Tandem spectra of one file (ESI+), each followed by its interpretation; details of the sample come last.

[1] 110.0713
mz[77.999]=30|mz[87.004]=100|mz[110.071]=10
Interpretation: Tentative composition C5H8N3+. Possibly formed in the source. Much of the strong signal is not assigned to this ion. Observed at 1.0 min.

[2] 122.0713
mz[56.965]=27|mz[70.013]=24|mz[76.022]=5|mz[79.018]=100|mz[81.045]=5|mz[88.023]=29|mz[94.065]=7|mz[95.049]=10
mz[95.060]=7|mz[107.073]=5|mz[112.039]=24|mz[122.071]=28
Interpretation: Ion formula C6H8N3+; adduct and structure open. Possibly formed in the source. Observed at 1.0 min.

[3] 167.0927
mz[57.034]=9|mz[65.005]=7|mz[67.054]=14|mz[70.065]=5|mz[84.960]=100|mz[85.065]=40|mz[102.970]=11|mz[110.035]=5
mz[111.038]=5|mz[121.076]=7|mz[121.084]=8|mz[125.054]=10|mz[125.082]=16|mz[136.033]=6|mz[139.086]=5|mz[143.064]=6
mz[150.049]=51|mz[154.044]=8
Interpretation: Tentative composition C7H11N4O+. The call may need more than this one scan. Observed at 1.0 min.

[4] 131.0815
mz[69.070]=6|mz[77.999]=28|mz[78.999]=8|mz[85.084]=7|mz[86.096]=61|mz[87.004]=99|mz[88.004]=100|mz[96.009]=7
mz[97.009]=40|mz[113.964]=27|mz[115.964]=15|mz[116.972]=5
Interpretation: Tentative composition C5H11N2O2+. The call may need more than this one scan. Much of the strong signal is not assigned to this ion. Observed at 1.0 min.

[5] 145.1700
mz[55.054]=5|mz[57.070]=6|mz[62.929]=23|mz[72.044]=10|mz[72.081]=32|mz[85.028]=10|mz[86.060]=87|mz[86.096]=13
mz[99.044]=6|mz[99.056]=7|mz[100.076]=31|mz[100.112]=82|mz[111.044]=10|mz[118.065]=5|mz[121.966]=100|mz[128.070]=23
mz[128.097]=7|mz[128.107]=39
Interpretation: Tentative composition C8H21N2+. Much of the strong signal is not assigned to this ion. Observed at 1.1 min.

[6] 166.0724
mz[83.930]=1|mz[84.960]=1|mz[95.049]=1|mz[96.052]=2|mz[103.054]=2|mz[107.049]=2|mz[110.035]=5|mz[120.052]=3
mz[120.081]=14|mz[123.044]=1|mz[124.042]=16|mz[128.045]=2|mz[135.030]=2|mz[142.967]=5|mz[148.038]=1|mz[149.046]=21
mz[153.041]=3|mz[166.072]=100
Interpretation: Tentatively 1-Methylguanine, Cn1c(N)nc2nc[nH]c2c1=O or a related isomer (C6H7N5O, [M+H]+). Observed at 1.1 min.

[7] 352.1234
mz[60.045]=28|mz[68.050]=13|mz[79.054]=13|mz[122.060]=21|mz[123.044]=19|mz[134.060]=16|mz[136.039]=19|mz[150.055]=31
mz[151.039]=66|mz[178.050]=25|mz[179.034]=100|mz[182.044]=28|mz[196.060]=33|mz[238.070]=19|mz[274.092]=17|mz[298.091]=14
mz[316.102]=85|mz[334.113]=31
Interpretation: Tentatively N-Acetyl-9-O-acetylneuraminic acid, CC(=O)NC1C(O)CC(O)(C(=O)O)OC1C(O)C(O)COC(C)=O or a related isomer (C13H21NO10, [M+H]+). Estimated probability 0.51. Observed at 1.1 min.
Annotated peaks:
m/z 334.113 C13H20NO9+ loss of H2O
m/z 316.102 C13H18NO8+ loss of 2 H2O
m/z 298.091 C13H16NO7+ loss of 3 H2O
m/z 274.092 C11H16NO7+ loss of C2H6O3
m/z 238.070 C11H12NO5+
m/z 182.044 C8H8NO4+
m/z 179.034 C9H7O4+
m/z 178.050 C9H8NO3+
m/z 151.039 C8H7O3+
m/z 150.055 C8H8NO2+
m/z 136.039 C7H6NO2+
m/z 134.060 C8H8NO+
m/z 123.044 C7H7O2+
m/z 122.060 C7H8NO+
m/z 79.054 C6H7+
m/z 68.050 C4H6N+
m/z 60.045 C2H6NO+
Possible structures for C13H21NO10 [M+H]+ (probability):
N-Acetyl-9-O-acetylneuraminic acid, CC(=O)NC1C(O)CC(O)(C(=O)O)OC1C(O)C(O)COC(C)=O, p=38%
7-O-Acetyl-N-acetylneuraminic acid, CC(=O)NC1C(O)CC(O)(C(=O)O)OC1C(OC(C)=O)C(O)CO, p=7%
CC(=O)OCC(O)C(O)C1OC(O)(C(=O)O)CC(O)(C(C)=O)C1N, p=4%
CC(=O)NC1C(OC(C)=O)CC(O)(C(=O)O)OC1C(O)C(O)CO, p=4%
other, p=47%

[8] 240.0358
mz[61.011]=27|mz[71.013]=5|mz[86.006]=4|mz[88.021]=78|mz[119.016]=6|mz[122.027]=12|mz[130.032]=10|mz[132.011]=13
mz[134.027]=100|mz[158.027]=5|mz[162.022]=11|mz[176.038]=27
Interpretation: Tentative composition C7H14NO4S2+. Estimated probability 0.70. Observed at 1.1 min.
Annotated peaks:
m/z 176.038 C6H10NO3S+ loss of CH4OS
m/z 162.022 C5H8NO3S+ loss of C2H6OS
m/z 158.027 C6H8NO2S+ loss of CH6O2S
m/z 134.027 C4H8NO2S+
m/z 132.011 C4H6NO2S+
m/z 130.032 C5H8NOS+
m/z 122.027 C3H8NO2S+
m/z 119.016 C4H7O2S+
m/z 88.021 C3H6NS+
m/z 86.006 C3H4NS+
m/z 71.013 C3H3O2+
m/z 61.011 C2H5S+

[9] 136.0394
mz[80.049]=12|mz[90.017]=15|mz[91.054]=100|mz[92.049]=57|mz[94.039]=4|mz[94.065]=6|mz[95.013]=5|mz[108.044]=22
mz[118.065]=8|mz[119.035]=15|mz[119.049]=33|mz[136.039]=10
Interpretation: Tentative composition C7H6NO2+. Observed at 1.1 min.

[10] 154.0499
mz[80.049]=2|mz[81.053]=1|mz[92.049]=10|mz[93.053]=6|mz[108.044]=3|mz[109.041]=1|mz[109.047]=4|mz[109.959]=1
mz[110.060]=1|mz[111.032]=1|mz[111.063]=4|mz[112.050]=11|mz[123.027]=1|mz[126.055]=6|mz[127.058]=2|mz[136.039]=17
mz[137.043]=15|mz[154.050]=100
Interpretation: Tentative composition C7H8NO3+. This ion alone may not settle the call. Observed at 1.2 min.

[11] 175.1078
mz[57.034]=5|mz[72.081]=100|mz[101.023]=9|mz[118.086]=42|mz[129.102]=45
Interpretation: [M+H]+ of C7H14N2O3; probably Gly-Val, CC(C)C(NC(=O)CN)C(=O)O or a near isomer. Estimated probability 0.80. Observed at 1.2 min.
Annotated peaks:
m/z 129.102 C6H13N2O+ loss of CH2O2
m/z 118.086 C5H12NO2+ loss of C2H3NO
m/z 101.023 C4H5O3+ loss of C3H10N2
m/z 72.081 C4H10N+
m/z 57.034 C3H5O+
Possible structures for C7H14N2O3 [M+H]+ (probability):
Gly-Val, CC(C)C(NC(=O)CN)C(=O)O, p=80%
other, p=20%

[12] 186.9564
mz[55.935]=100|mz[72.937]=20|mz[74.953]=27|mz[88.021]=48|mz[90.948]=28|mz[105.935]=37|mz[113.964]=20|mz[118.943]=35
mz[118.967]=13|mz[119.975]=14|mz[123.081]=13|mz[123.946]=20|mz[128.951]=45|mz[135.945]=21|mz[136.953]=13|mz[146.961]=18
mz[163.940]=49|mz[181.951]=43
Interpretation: Reads as inorganic or metal-containing ion. Estimated probability 0.80. Observed at 1.2 min.

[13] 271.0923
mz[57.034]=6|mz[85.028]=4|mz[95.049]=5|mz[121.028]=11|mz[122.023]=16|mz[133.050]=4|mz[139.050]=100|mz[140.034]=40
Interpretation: Ion C11H15N2O6+, likely [M+H]+ of C11H14N2O6; structure open. Estimated probability 0.85. Observed at 1.2 min.
Annotated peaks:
m/z 140.034 C6H6NO3+
m/z 139.050 C6H7N2O2+
m/z 133.050 C5H9O4+
m/z 122.023 C6H4NO2+
m/z 121.028 C7H5O2+
m/z 95.049 C6H7O+
m/z 85.028 C4H5O2+
m/z 57.034 C3H5O+
Possible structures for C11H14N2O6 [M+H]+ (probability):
1 Beta-ribofuranosylpyridin-4-one 3-carboxamide, NC(=O)c1cn(C2OC(CO)C(O)C2O)ccc1=O, p=14%
NC(=O)c1cccn(C2OC(CO)C(O)C2O)c1=O, p=6%
other, p=80%

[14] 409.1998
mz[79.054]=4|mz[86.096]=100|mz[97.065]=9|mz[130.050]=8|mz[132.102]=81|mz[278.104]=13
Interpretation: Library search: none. Formula: undetermined. Small ions: 132.102 C6H14NO2+, 130.050 C5H8NO3+, 97.065 C6H9O+, 86.096 C5H12N+. Often a marker: 86.096 (leucine or isoleucine immonium); isomers are possible. Observed at 1.3 min.

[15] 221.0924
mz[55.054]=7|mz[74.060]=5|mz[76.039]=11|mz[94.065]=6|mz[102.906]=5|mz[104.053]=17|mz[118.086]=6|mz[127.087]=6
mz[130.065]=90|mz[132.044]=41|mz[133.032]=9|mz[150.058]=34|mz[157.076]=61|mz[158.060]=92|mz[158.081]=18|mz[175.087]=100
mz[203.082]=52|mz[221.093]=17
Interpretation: [M+H]+ of C11H12N2O3; best candidate, uncertain: Oxindolylalanine, NC(CC1C(=O)Nc2ccccc21)C(=O)O. Estimated probability 0.60. Observed at 1.3 min.
Annotated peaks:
m/z 221.093 precursor
m/z 203.082 C11H11N2O2+ loss of H2O
m/z 175.087 C10H11N2O+ loss of CH2O2
m/z 158.060 C10H8NO+ loss of CH5NO2
m/z 157.076 C10H9N2+ loss of CH2O2 + H2O
m/z 132.044 C8H6NO+ loss of C3H7NO2
m/z 130.065 C9H8N+ loss of C2H5NO3
m/z 94.065 C6H8N+
m/z 76.039 C2H6NO2+
m/z 74.060 C3H8NO+
m/z 55.054 C4H7+
Possible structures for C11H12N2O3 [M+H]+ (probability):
Oxindolylalanine, NC(CC1C(=O)Nc2ccccc21)C(=O)O, p=60%
O=C(O)C1CC2c3ccccc3NOC2N1, p=4%
2-(3-amino-2-oxo-3,4-dihydro-1H-quinolin-4-yl)acetic acid, NC1C(=O)Nc2ccccc2C1CC(=O)O, p=4%
O=C(O)C1CC2(O)c3ccccc3NC2N1, p=3%
other, p=29%

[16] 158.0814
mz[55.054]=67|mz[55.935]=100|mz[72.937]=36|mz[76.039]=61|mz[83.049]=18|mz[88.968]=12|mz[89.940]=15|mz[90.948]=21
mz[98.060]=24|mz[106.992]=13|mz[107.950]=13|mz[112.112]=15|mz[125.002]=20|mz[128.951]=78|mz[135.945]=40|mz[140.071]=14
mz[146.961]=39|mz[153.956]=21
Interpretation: Ion formula C7H12NO3+; adduct and structure open. This ion alone may not settle the call. Much of the strong signal is not assigned to this ion. Observed at 1.3 min.

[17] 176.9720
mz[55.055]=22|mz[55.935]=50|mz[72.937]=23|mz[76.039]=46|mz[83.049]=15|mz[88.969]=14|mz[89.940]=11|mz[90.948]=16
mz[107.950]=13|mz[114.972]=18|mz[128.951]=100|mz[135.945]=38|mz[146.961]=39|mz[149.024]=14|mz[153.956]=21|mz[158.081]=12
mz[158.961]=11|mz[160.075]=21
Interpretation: Reads as inorganic or metal-containing ion. Estimated probability 0.80. Observed at 1.3 min.

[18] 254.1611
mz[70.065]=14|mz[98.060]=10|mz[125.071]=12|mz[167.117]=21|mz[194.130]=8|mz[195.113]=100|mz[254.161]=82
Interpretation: Tentatively Verpacamide A, NC(N)=NCCCC1NC(=O)C2CCCN2C1=O or a related isomer (C11H19N5O2, [M+H]+). Estimated probability 0.58. Observed at 1.3 min.
Annotated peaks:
m/z 254.161 precursor
m/z 195.113 C10H15N2O2+ loss of CH5N3
m/z 167.117 C9H15N2O+ loss of C2H5N3O
m/z 125.071 C6H9N2O+
m/z 98.060 C5H8NO+
m/z 70.065 C4H8N+
Possible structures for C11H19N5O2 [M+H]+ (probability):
Verpacamide A, NC(N)=NCCCC1NC(=O)C2CCCN2C1=O, p=58%
other, p=42%

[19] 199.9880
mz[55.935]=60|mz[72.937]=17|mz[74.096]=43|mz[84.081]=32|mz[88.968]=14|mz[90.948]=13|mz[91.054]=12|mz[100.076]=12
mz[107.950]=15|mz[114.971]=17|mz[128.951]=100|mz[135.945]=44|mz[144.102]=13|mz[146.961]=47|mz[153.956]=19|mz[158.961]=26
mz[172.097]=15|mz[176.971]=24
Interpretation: Reads as inorganic or metal-containing ion. Estimated probability 0.80. Observed at 1.4 min.

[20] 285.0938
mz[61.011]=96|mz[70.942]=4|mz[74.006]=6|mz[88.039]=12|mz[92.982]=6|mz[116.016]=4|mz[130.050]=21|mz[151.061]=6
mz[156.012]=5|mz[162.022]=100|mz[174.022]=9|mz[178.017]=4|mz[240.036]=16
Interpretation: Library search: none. Formula: undetermined. Mass differences fit C2H7N to 240.036. Small ions: 130.050 C5H8NO3+, 88.039 C3H6NO2+. Observed at 1.5 min.

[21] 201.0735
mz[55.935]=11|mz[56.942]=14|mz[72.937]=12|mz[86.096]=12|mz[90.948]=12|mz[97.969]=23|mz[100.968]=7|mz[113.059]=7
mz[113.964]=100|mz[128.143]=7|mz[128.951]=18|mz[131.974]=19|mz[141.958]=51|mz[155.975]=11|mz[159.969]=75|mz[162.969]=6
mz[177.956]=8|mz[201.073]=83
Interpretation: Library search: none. Formula: undetermined. Small ions: 113.059 C6H9O2+. Observed at 1.5 min.

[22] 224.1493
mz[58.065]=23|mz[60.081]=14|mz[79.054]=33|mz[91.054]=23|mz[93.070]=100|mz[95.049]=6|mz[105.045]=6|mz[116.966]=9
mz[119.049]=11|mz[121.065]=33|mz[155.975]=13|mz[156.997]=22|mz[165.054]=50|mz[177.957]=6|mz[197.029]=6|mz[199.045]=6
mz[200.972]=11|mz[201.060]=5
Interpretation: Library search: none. Formula: undetermined. Small ions: 105.045 C6H5N2+, 60.081 C3H10N+, 58.065 C3H8N+. Observed at 1.5 min.

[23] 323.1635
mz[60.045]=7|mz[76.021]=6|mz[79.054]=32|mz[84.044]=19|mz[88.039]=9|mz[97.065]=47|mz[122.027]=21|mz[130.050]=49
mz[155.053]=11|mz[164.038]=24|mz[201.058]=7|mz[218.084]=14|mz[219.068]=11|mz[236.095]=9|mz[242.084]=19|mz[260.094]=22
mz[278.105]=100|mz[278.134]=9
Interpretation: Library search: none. Formula candidates: C13H27N2O5S+ 0.43. Mass differences fit C2H7N to 278.105. Small ions: 130.050 C5H8NO3+, 97.065 C6H9O+, 88.039 C3H6NO2+, 84.044 C4H6NO+, 79.054 C6H7+, 60.045 C2H6NO+. Often a marker: 84.044 (glutamate or glutamine fragment); isomers are possible. Observed at 1.5 min.

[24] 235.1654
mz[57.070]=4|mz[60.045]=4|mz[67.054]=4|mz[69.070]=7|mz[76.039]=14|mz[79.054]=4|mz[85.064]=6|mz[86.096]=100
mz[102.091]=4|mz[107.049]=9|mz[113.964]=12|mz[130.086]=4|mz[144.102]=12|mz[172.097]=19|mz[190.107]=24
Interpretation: Ion C10H23N2O4+, likely [M+NH4]+ of C10H19NO4; structure open. Estimated probability 0.84. Observed at 1.5 min.
Annotated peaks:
m/z 190.107 C8H16NO4+ loss of C2H7N
m/z 172.097 C8H14NO3+ loss of C2H9NO
m/z 144.102 C7H14NO2+ loss of C3H9NO2
m/z 130.086 C6H12NO2+
m/z 107.049 C7H7O+
m/z 102.091 C5H12NO+
m/z 86.096 C5H12N+
m/z 85.064 C5H9O+
m/z 79.054 C6H7+
m/z 76.039 C2H6NO2+
m/z 69.070 C5H9+
m/z 67.054 C5H7+
m/z 60.045 C2H6NO+
m/z 57.070 C4H9+

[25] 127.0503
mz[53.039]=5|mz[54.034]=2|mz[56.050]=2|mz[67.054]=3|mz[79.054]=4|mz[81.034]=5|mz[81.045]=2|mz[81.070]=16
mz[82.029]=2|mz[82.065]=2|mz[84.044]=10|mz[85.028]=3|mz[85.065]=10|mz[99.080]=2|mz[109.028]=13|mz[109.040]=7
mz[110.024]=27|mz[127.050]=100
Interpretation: [M+H]+ of C5H6N2O2, probably Thymine, Cc1cnc(O)nc1O. Observed at 1.6 min.

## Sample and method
Species: Mus musculus
Instrument: Q Exactive
Health: healthy
Extract: methanol-water (4:1)
Method: C18 reverse phase, positive ESI, Q Exactive
Material: feces
Time: day 61
Treatment: normal chow diet (control)
Data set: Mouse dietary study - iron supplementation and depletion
Keywords: Dietary study, iron, metals
